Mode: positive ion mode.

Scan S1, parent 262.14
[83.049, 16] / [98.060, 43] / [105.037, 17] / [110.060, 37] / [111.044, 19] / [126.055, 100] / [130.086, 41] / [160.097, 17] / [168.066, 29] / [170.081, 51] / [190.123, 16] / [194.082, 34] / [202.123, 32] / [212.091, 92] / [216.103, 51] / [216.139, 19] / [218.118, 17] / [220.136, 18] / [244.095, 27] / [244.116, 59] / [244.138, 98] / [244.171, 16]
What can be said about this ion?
Low-mass fragments fit 170.081 C8H12NO3+, 130.086 C6H12NO2+, 126.055 C6H8NO2+, 110.060 C6H8NO+, 98.060 C5H8NO+. Formula: undetermined. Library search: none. tR 43 s.

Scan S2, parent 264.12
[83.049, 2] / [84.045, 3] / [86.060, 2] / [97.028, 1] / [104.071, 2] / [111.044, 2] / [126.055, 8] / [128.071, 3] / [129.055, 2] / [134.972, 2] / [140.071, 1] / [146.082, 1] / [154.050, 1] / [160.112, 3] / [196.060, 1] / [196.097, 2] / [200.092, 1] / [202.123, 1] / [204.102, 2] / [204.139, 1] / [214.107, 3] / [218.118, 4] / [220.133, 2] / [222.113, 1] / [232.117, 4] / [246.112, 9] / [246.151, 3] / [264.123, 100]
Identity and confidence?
Low-mass fragments fit 128.071 C6H10NO2+, 126.055 C6H8NO2+, 111.044 C6H7O2+, 104.071 C4H10NO2+, 84.045 C4H6NO+. Possible markers: 84.045 (glutamate or glutamine fragment). Formula: undetermined. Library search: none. tR 43 s.

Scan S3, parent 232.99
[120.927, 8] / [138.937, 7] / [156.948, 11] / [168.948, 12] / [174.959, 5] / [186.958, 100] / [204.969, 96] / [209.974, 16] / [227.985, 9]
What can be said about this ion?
Reads as inorganic or metal-containing ion. Estimated probability 0.80. tR 44 s.

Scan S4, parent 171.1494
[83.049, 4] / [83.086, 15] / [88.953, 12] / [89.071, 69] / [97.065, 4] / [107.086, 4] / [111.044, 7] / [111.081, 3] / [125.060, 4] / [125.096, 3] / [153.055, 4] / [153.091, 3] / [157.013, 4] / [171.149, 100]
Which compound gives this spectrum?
Low-mass fragments fit 97.065 C6H9O+, 89.071 C3H9N2O+, 83.086 C6H11+, 83.049 C5H7O+. Formula: undetermined. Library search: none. tR 45 s.

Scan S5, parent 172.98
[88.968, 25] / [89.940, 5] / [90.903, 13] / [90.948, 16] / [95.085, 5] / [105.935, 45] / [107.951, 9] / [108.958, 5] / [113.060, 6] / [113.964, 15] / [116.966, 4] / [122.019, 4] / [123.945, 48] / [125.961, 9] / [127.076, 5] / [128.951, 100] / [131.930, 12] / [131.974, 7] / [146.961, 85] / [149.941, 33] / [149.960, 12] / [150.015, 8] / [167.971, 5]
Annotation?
Reads as inorganic or metal-containing ion. Estimated probability 0.80. tR 48 s.

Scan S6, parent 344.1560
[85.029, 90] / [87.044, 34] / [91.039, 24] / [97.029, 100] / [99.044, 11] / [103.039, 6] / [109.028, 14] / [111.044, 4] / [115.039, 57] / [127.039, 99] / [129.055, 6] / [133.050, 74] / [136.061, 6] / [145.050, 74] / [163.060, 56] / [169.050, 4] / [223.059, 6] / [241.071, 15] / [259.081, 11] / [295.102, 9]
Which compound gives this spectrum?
Low-mass fragments fit 133.050 C5H9O4+, 127.039 C6H7O3+, 115.039 C5H7O3+, 97.029 C5H5O2+, 85.029 C4H5O2+. Formula: undetermined. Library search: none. tR 52 s.

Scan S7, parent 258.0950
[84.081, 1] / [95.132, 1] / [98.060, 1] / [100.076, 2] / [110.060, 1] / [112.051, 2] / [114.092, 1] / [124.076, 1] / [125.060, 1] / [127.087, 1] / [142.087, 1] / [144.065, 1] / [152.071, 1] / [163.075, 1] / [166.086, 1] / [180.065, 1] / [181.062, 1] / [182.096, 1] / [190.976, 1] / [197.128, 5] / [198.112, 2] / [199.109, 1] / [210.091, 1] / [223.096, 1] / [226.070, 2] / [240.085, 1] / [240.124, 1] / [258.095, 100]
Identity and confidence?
Low-mass fragments fit 144.065 C6H10NO3+, 112.051 C4H6N3O+, 100.076 C5H10NO+, 98.060 C5H8NO+, 84.081 C5H10N+. Possible markers: 84.081 (lysine or pipecolate immonium). Formula: undetermined. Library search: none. tR 53 s.

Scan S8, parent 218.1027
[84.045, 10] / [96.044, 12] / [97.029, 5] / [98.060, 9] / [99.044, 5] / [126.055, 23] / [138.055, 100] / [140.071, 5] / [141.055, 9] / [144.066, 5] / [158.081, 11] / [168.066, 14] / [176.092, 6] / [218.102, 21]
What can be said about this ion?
Low-mass fragments fit 158.081 C7H12NO3+, 126.055 C6H8NO2+, 98.060 C5H8NO+, 96.044 C5H6NO+, 84.045 C4H6NO+. Formula: undetermined. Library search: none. tR 54 s.

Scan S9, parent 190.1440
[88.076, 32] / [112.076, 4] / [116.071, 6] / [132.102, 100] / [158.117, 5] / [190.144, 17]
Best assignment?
Low-mass fragments fit 132.102 C6H14NO2+, 116.071 C5H10NO2+, 88.076 C4H10NO+. Formula: undetermined. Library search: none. tR 54 s.

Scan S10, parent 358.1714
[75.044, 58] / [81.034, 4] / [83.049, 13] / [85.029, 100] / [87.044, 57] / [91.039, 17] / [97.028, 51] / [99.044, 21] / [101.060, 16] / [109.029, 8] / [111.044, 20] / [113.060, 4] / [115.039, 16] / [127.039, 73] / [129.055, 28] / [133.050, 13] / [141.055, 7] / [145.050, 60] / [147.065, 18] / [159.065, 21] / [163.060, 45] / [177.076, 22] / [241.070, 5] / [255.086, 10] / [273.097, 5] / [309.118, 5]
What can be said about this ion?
Low-mass fragments fit 145.050 C6H9O4+, 127.039 C6H7O3+, 87.044 C4H7O2+, 85.029 C4H5O2+, 75.044 C3H7O2+. Formula: undetermined. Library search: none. tR 56 s.

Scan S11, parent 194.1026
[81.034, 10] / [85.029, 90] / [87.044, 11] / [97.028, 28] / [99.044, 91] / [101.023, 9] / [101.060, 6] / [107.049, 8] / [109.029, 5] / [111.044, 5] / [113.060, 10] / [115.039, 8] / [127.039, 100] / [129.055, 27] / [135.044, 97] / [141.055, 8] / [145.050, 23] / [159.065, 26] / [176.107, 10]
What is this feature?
Low-mass fragments fit 101.060 C5H9O2+, 87.044 C4H7O2+. Formula: undetermined. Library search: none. tR 56 s.

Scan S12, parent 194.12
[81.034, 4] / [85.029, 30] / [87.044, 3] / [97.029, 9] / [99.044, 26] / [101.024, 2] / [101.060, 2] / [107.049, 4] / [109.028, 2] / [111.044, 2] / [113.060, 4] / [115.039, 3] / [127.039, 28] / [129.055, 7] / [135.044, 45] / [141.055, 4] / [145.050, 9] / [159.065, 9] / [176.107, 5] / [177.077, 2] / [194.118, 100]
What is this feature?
Formula: undetermined. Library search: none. tR 57 s.

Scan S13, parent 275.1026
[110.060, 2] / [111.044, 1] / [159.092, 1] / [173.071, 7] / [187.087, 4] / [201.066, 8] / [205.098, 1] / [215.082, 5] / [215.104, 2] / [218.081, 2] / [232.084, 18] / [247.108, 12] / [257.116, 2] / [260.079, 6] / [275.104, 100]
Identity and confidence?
Low-mass fragments fit 159.092 C10H11N2+, 111.044 C6H7O2+, 110.060 C6H8NO+. Formula: undetermined. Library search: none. tR 58 s.

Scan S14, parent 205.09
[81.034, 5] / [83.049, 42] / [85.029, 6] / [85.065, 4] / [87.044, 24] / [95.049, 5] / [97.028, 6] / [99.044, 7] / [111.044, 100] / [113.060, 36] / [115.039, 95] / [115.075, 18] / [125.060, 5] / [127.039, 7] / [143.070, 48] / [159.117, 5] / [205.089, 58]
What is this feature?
Low-mass fragments fit 143.070 C7H11O3+, 115.039 C5H7O3+, 113.060 C6H9O2+, 87.044 C4H7O2+, 83.049 C5H7O+. Formula: undetermined. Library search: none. tR 60 s.

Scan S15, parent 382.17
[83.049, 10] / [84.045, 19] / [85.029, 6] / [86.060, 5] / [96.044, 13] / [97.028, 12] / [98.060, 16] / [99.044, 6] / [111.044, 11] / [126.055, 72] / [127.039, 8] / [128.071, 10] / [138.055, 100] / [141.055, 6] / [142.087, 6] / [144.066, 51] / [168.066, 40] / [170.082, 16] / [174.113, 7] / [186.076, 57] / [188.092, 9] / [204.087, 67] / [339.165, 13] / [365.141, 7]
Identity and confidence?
Low-mass fragments fit 168.066 C8H10NO3+, 144.066 C6H10NO3+, 138.055 C7H8NO2+, 126.055 C6H8NO2+, 84.045 C4H6NO+. Possible markers: 84.045 (glutamate or glutamine fragment). Formula: undetermined. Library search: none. tR 60 s.

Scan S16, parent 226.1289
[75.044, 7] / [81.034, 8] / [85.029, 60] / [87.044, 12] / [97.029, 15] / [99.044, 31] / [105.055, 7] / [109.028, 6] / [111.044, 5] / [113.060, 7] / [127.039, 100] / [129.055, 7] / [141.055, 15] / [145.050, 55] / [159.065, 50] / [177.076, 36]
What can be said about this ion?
Low-mass fragments fit 105.055 C4H9O3+, 75.044 C3H7O2+. Formula: undetermined. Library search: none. tR 60 s.

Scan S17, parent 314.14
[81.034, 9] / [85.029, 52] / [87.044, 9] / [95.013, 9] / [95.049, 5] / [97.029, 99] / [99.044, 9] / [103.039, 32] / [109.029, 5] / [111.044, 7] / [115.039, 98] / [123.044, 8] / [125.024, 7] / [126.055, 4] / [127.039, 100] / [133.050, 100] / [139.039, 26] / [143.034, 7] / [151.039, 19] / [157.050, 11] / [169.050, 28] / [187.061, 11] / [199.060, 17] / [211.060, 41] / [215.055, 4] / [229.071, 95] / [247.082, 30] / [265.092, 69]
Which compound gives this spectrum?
Low-mass fragments fit 133.050 C5H9O4+, 127.039 C6H7O3+, 115.039 C5H7O3+, 97.029 C5H5O2+, 85.029 C4H5O2+. Formula: undetermined. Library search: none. tR 61 s.

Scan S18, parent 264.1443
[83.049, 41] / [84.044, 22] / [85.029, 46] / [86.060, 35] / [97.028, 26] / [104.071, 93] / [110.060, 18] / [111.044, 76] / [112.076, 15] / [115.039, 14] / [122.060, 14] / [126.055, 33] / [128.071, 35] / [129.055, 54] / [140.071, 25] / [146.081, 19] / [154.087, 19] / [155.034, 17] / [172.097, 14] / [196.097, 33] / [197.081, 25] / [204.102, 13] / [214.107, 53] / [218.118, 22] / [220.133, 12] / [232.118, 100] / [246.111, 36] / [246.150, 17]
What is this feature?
Low-mass fragments fit 129.055 C6H9O3+, 104.071 C4H10NO2+, 86.060 C4H8NO+, 85.029 C4H5O2+, 83.049 C5H7O+. Formula: undetermined. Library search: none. tR 63 s.

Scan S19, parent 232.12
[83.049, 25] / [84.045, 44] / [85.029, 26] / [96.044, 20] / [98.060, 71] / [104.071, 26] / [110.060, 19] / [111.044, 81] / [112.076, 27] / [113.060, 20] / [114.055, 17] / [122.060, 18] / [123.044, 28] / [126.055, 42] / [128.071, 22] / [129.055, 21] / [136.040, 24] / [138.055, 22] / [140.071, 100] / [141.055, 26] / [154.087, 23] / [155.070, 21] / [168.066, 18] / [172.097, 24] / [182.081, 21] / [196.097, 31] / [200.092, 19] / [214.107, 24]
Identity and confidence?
Low-mass fragments fit 140.071 C7H10NO2+, 126.055 C6H8NO2+, 111.044 C6H7O2+, 98.060 C5H8NO+, 84.045 C4H6NO+. Possible markers: 84.045 (glutamate or glutamine fragment). Formula: undetermined. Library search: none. tR 65 s.

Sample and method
Species named by the depositors: Coral reef
Setting: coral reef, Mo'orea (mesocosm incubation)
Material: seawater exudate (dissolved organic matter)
Project: IIN - Coral Reef Metabolites Moorea
MassIVE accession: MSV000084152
